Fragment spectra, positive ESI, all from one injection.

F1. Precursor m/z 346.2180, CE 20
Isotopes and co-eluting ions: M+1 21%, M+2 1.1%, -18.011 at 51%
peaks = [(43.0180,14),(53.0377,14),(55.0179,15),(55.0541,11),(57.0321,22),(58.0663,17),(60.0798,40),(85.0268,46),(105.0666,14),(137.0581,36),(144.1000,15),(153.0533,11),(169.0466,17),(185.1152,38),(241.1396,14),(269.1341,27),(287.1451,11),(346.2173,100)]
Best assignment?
Tentatively the lipid CAR 10:1;O2 (C17H31NO6, [M+H]+). A better scan would help confirm this. Confidence 0.67. Observed at 7.4 min.
Peak formulas, by exact mass: 43.0180 = C2H3O+; 53.0377 = C4H5+; 55.0179 = C3H3O+; 55.0541 = C4H7+; 57.0321 = C3H5O+; 58.0663 = C3H8N+; 60.0798 = C3H10N+; 85.0268 = C4H5O2+; 137.0581 = C8H9O2+; 144.1000 = C7H14NO2+; 153.0533 = C8H9O3+; 185.1152 = C10H17O3+; 241.1396 = C13H21O4+; 269.1341 = C14H21O5+ (C3H11NO lost); 287.1451 = C14H23O6+ (C3H9N lost); 346.2173 = C17H32NO6+ (precursor)

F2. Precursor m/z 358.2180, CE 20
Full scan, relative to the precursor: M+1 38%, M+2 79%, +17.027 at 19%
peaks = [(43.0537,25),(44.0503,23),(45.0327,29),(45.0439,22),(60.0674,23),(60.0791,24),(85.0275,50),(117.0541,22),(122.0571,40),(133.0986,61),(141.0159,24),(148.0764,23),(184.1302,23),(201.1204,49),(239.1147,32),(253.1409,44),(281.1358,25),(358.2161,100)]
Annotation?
Fragments with one fitting formula: 60.0791 C3H10N+, 45.0327 C2H5O+, 44.0503 C2H6N+, 43.0537 C3H7+. No confident formula. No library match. Observed at 7.5 min.

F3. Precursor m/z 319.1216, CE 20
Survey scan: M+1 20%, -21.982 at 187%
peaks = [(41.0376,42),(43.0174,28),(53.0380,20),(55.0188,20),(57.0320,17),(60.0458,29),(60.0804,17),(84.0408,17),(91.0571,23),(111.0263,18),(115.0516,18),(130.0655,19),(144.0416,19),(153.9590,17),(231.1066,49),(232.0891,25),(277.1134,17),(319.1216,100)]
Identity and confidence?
Ion C14H20N2NaO5+, likely [M+Na]+ of C14H20N2O5; structure open. This ion alone may not settle the call. Confidence 0.77. Observed at 7.5 min.
Peak formulas, by exact mass: 41.0376 = C3H5+; 43.0174 = C2H3O+; 53.0380 = C4H5+; 55.0188 = C3H3O+; 57.0320 = C3H5O+; 60.0458 = C2H6NO+; 60.0804 = C3H10N+; 84.0408 = C2H7NNaO+; 111.0263 = C2H7O5+; 130.0655 = C9H8N+; 144.0416 = C7H7NNaO+; 277.1134 = C12H18N2NaO4+ (C2H2O lost); 319.1216 = C14H20N2NaO5+ (precursor)

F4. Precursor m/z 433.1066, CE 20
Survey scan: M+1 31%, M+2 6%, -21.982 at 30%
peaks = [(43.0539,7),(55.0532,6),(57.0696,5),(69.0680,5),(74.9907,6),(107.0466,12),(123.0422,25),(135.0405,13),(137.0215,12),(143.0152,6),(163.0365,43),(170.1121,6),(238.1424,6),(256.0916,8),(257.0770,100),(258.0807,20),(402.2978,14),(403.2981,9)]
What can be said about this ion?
Composition C21H21O10+; not identified further. A better scan would help confirm this. Confidence 0.93. Observed at 7.5 min.
Peak formulas, by exact mass: 43.0539 = C3H7+; 55.0532 = C4H7+; 57.0696 = C4H9+; 69.0680 = C5H9+; 123.0422 = C7H7O2+; 137.0215 = C7H5O3+; 163.0365 = C9H7O3+; 257.0770 = C15H13O4+

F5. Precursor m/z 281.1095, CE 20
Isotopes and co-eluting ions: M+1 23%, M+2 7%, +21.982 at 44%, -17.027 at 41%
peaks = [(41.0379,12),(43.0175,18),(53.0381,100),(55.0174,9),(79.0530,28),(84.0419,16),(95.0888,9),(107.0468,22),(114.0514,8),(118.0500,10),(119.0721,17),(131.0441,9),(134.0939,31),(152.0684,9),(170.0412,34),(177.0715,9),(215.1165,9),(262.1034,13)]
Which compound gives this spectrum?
Fragments with one fitting formula: 55.0174 C3H3O+, 43.0175 C2H3O+, 41.0379 C3H5+. No confident formula. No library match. Observed at 7.5 min.

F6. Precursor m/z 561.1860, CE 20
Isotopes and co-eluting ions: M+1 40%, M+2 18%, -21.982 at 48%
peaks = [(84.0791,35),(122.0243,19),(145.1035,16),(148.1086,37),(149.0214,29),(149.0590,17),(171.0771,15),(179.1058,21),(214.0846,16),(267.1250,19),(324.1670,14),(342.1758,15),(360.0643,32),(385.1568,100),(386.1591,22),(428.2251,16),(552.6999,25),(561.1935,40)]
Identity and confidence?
Precursor loses C6H8O6 to 385.1568. Fragments with one fitting formula: 84.0791 C5H10N+. Commonly read as 84.0791 (lysine or pipecolate immonium), though other structures fit. No confident formula. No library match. Observed at 7.4 min.

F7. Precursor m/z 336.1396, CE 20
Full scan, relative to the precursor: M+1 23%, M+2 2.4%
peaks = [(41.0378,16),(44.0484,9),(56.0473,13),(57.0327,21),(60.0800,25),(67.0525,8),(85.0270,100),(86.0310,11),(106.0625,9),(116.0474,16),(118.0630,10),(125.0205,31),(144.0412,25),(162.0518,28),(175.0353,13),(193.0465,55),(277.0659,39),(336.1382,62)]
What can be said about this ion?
Tentative composition C17H22NO6+. A better scan would help confirm this. Confidence 0.79. Observed at 7.5 min.
Peak formulas, by exact mass: 41.0378 = C3H5+; 44.0484 = C2H6N+; 56.0473 = C3H6N+; 57.0327 = C3H5O+; 60.0800 = C3H10N+; 67.0525 = C5H7+; 85.0270 = C4H5O2+; 116.0474 = C8H6N+; 118.0630 = C8H8N+; 193.0465 = C10H9O4+

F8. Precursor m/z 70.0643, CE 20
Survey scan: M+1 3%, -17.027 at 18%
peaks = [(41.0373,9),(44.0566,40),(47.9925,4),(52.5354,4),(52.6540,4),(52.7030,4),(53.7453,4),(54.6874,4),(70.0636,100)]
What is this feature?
Composition C4H8N+; not identified further. A better scan would help confirm this. Observed at 7.5 min.

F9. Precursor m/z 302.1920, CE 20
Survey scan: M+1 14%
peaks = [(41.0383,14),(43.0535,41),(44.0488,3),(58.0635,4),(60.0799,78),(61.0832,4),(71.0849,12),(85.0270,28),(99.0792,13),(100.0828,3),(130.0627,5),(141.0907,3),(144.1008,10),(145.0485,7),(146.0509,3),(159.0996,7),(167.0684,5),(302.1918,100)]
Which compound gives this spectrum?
Likely the lipid CAR 8:1;O (C15H27NO5, [M+H]+). Confidence 0.73. Observed at 7.5 min.
Peak formulas, by exact mass: 41.0383 = C3H5+; 43.0535 = C3H7+; 58.0635 = C3H8N+; 60.0799 = C3H10N+; 71.0849 = C5H11+; 85.0270 = C4H5O2+; 99.0792 = C6H11O+; 130.0627 = C9H8N+; 144.1008 = C7H14NO2+; 145.0485 = C6H9O4+; 159.0996 = C8H15O3+; 302.1918 = C15H28NO5+ (precursor)

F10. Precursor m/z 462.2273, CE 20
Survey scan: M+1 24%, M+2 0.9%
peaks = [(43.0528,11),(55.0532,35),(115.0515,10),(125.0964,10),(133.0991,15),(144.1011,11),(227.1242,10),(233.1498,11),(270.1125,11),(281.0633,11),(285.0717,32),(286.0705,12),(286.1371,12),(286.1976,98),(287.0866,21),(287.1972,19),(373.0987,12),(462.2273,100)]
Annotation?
Tentative composition C21H36NO10+. A better scan would help confirm this. Confidence 0.77. Observed at 7.4 min.
Peak formulas, by exact mass: 43.0528 = C3H7+; 55.0532 = C4H7+; 125.0964 = C8H13O+; 133.0991 = C10H13+; 144.1011 = C7H14NO2+; 227.1242 = C12H19O4+; 233.1498 = C15H21O2+; 286.1976 = C15H28NO4+; 287.1972 = C19H27O2+; 462.2273 = C21H36NO10+ (precursor)

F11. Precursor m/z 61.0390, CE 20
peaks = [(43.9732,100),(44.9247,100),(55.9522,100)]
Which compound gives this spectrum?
Tentative composition CH5N2O+. Observed at 7.5 min.

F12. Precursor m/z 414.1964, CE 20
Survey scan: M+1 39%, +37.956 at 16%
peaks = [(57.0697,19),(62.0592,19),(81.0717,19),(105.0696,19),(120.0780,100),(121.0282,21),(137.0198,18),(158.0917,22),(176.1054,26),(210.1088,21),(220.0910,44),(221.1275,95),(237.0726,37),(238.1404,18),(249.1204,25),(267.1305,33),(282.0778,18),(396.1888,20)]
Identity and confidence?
Precursor loses H2O to 396.1888. Fragments with one fitting formula: 62.0592 C2H8NO+, 57.0697 C4H9+. No confident formula. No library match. Observed at 7.5 min.

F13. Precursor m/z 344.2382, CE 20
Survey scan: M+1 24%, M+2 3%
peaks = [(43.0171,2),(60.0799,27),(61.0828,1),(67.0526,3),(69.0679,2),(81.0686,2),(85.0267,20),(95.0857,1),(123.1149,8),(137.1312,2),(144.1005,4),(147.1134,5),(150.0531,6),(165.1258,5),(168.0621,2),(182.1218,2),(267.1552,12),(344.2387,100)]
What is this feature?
Tentatively the lipid CAR 11:1;O (C18H33NO5, [M+H]+). Confidence 0.66. Observed at 7.5 min.
Peak formulas, by exact mass: 43.0171 = C2H3O+; 60.0799 = C3H10N+; 67.0526 = C5H7+; 69.0679 = C5H9+; 81.0686 = C6H9+; 85.0267 = C4H5O2+; 95.0857 = C7H11+; 123.1149 = C9H15+; 137.1312 = C10H17+; 144.1005 = C7H14NO2+; 150.0531 = C8H8NO2+; 165.1258 = C11H17O+; 267.1552 = C15H23O4+ (C3H11NO lost); 344.2387 = C18H34NO5+ (precursor)

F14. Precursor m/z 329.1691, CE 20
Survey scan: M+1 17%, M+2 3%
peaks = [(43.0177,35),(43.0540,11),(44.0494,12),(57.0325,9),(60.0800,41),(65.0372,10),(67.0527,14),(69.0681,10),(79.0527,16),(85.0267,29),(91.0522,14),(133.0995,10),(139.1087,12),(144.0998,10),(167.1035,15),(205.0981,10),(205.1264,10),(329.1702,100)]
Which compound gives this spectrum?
Composition C20H25O4+; not identified further. A better scan would help confirm this. Observed at 7.4 min.

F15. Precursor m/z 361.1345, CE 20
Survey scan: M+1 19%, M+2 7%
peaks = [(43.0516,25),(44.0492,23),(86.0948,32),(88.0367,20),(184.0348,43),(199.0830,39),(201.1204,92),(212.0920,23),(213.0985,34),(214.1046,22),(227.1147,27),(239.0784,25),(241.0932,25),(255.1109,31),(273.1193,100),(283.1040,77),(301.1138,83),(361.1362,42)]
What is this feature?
Precursor loses C2H4O2 to 301.1138, C6H10O5 to 199.0830. Fragments with one fitting formula: 86.0948 C5H12N+, 44.0492 C2H6N+. Commonly read as 86.0948 (leucine or isoleucine immonium), though other structures fit. Candidate ion formulas, none certain: C18H21N2O6+ (score 0.17, explains 88%). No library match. Observed at 7.5 min.

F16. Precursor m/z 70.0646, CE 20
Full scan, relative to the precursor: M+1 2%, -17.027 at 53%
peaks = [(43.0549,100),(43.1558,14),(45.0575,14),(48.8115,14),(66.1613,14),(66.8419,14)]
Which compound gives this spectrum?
Composition C4H8N+; not identified further. A better scan would help confirm this. Confidence 0.97. Observed at 7.5 min.
Peak formulas, by exact mass: 43.0549 = C3H7+ (HCN lost)

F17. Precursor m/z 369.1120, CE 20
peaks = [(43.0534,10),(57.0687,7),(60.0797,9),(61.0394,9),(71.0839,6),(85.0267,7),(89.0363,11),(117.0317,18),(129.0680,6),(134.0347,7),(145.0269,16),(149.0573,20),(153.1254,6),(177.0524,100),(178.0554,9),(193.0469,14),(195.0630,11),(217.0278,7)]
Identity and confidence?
Tentatively 3-O-Feruloylquinic acid, COc1cc(C=CC(=O)OC2CC(O)(C(=O)O)CC(O)C2O)ccc1O or a related isomer (C17H20O9, [M+H]+). Confidence 0.55. The spectrum may be mixed. Observed at 7.5 min.
Ranked candidates for C17H20O9 [M+H]+: 3-O-Feruloylquinic acid, COc1cc(C=CC(=O)OC2CC(O)(C(=O)O)CC(O)C2O)ccc1O, p=0.34; 4-Feruloylquinic acid, COc1cc(C=CC(=O)OC2C(O)CC(O)(C(=O)O)CC2O)ccc1O, p=0.04; COc1ccc(C=CC(=O)OC2CC(O)(C(=O)O)CC(O)C2O)cc1O, p=0.04; not listed, p=0.58
Peak formulas, by exact mass: 43.0534 = C3H7+; 57.0687 = C4H9+; 71.0839 = C5H11+; 85.0267 = C4H5O2+; 89.0363 = C7H5+; 117.0317 = C8H5O+; 129.0680 = C10H9+; 145.0269 = C9H5O2+; 149.0573 = C9H9O2+; 153.1254 = C10H17O+; 177.0524 = C10H9O3+; 193.0469 = C10H9O4+; 195.0630 = C10H11O4+

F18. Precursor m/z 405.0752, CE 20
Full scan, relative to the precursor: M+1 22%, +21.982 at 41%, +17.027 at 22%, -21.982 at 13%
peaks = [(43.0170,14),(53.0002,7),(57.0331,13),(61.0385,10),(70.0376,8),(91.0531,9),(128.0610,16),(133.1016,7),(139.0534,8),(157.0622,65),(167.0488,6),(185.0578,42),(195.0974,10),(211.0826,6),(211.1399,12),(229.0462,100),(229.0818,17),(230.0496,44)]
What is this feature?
Ion C19H17O10+, likely [M+H]+ of C19H16O10; structure open. A better scan would help confirm this. Confidence 0.74. Observed at 7.5 min.
Ranked candidates for C19H16O10 [M+H]+: O=C(O)C1OC(Oc2ccc3c(c2)oc(=O)c2cc(O)ccc23)C(O)C(O)C1O, p=0.09; O=C(O)C1OC(Oc2ccc3c(c2)oc(=O)c2ccc(O)cc23)C(O)C(O)C1O, p=0.07; O=C(O)C1OC(Oc2ccc3c(=O)oc4cc(O)ccc4c3c2)C(O)C(O)C1O, p=0.07; urolithin A 8-O-glucuronide, O=C(O)C1OC(Oc2ccc3c(c2)c(=O)oc2cc(O)ccc23)C(O)C(O)C1O, p=0.04; not listed, p=0.73
Peak formulas, by exact mass: 43.0170 = C2H3O+; 53.0002 = C3HO+; 57.0331 = C3H5O+; 91.0531 = C7H7+; 139.0534 = C11H7+; 157.0622 = C11H9O+; 167.0488 = C12H7O+; 185.0578 = C12H9O2+; 229.0462 = C13H9O4+

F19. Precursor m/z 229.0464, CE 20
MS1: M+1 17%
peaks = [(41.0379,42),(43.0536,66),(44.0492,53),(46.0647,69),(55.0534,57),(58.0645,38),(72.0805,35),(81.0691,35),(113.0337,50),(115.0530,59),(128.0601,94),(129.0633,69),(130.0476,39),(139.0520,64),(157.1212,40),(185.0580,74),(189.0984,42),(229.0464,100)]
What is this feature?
Tentative composition C13H9O4+. A better scan would help confirm this. Observed at 7.5 min.

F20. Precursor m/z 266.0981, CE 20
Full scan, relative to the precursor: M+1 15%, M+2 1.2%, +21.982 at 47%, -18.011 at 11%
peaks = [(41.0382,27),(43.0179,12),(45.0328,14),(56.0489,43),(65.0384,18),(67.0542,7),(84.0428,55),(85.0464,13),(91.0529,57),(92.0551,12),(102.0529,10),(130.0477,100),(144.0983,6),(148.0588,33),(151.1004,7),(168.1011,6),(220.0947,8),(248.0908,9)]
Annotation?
Tentatively N-Phenylacetylglutamic acid, O=C(O)CCC(NC(=O)Cc1ccccc1)C(=O)O or a related isomer (C13H15NO5, [M+H]+). Likely class: Carboxylic acids and derivatives. Confidence 0.53. Observed at 7.6 min.
Ranked candidates for C13H15NO5 [M+H]+: N-Phenylacetylglutamic acid, O=C(O)CCC(NC(=O)Cc1ccccc1)C(=O)O, p=0.36; not listed, p=0.64
Peak formulas, by exact mass: 41.0382 = C3H5+; 43.0179 = C2H3O+; 45.0328 = C2H5O+; 56.0489 = C3H6N+; 65.0384 = C5H5+; 67.0542 = C5H7+; 84.0428 = C4H6NO+; 91.0529 = C7H7+; 102.0529 = C4H8NO2+; 130.0477 = C5H8NO3+; 148.0588 = C5H10NO4+; 168.1011 = C9H14NO2+ (C4H2O3 lost); 220.0947 = C12H14NO3+ (CH2O2 lost); 248.0908 = C13H14NO4+ (H2O lost)

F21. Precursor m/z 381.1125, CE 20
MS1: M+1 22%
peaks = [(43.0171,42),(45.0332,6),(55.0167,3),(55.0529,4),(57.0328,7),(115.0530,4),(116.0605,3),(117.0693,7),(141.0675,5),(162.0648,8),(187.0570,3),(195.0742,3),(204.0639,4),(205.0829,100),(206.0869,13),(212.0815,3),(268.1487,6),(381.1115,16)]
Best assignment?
Tentative composition C18H21O9+. Confidence 0.68. Observed at 7.5 min.
Peak formulas, by exact mass: 43.0171 = C2H3O+; 45.0332 = C2H5O+; 57.0328 = C3H5O+; 117.0693 = C9H9+; 141.0675 = C11H9+; 205.0829 = C12H13O3+; 381.1115 = C18H21O9+ (precursor)

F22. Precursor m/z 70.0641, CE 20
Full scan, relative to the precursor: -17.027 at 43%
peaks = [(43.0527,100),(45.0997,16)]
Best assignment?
Composition C4H8N+; not identified further. A better scan would help confirm this. Confidence 0.97. Observed at 7.5 min.
Peak formulas, by exact mass: 43.0527 = C3H7+ (HCN lost)

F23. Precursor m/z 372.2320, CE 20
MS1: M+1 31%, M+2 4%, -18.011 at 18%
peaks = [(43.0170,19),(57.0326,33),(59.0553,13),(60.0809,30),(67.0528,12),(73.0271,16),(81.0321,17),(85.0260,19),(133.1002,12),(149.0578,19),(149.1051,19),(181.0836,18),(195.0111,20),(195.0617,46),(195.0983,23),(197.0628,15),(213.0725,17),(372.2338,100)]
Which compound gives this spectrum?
Fragments with one fitting formula: 73.0271 C3H5O2+, 60.0809 C3H10N+, 57.0326 C3H5O+, 43.0170 C2H3O+. No confident formula. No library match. Observed at 7.5 min.

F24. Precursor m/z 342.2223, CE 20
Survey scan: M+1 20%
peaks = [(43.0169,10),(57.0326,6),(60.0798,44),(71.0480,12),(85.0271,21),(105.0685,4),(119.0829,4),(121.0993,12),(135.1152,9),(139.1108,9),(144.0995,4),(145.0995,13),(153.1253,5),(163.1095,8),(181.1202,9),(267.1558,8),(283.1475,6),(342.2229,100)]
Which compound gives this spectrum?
Tentative composition C18H32NO5+. Confidence 0.60. Observed at 7.5 min.
Peak formulas, by exact mass: 43.0169 = C2H3O+; 57.0326 = C3H5O+; 60.0798 = C3H10N+; 71.0480 = C4H7O+; 85.0271 = C4H5O2+; 105.0685 = C8H9+; 121.0993 = C9H13+; 135.1152 = C10H15+; 139.1108 = C9H15O+; 144.0995 = C7H14NO2+; 145.0995 = C11H13+; 153.1253 = C10H17O+; 163.1095 = C11H15O+; 181.1202 = C11H17O2+; 267.1558 = C15H23O4+ (C3H9NO lost); 342.2229 = C18H32NO5+ (precursor)

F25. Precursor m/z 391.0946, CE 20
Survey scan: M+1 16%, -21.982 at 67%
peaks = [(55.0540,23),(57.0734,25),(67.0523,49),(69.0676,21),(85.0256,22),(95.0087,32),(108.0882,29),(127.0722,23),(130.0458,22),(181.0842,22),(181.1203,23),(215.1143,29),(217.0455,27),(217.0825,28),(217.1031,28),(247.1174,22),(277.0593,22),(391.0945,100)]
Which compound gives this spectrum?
Tentatively 3-O-Feruloylquinic acid, COc1cc(C=CC(=O)OC2CC(O)(C(=O)O)CC(O)C2O)ccc1O (C17H20O9, [M+Na]+). This ion alone may not settle the call. Confidence 0.51. Observed at 7.5 min.
Peak formulas, by exact mass: 55.0540 = C4H7+; 69.0676 = C5H9+; 85.0256 = C2H6NaO2+; 95.0087 = C3H4NaO2+; 127.0722 = C5H12NaO2+; 217.0455 = C10H10NaO4+; 391.0945 = C17H20NaO9+ (precursor)

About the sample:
Organism: Homo sapiens
Mass spectrometer: Bruker TIMS tof MS
Study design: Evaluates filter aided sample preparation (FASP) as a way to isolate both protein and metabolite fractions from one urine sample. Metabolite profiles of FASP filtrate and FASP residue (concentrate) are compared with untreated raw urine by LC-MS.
Material: urine
Extract: untreated raw urine
This injection: factor: Metabolite peak Area; sample source: Urine; chromatography: Reversed phase; Bruker Intensity Solo 1.8 C18-2 (2.1 × 100 mm 1.8 μm 90 Å)
Study: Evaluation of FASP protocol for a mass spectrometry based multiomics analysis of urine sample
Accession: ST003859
